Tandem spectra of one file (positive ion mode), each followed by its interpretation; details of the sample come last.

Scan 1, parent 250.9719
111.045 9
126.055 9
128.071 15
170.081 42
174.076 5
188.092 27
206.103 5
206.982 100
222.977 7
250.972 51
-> Losses from the precursor: CO2 to 206.982. Formula: undetermined. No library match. It comes off at 0.8 min.

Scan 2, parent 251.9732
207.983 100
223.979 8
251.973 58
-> Losses from the precursor: CO2 to 207.983. Formula candidates: C7H7ClNO5S+ 0.24. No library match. It comes off at 0.8 min.

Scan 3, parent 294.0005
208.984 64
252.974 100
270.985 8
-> Likely inorganic or metal-containing ion. (p = 0.80). It comes off at 0.8 min.

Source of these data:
Source given for the study: environmental samples
Acquired on: Q Exactive
Preparation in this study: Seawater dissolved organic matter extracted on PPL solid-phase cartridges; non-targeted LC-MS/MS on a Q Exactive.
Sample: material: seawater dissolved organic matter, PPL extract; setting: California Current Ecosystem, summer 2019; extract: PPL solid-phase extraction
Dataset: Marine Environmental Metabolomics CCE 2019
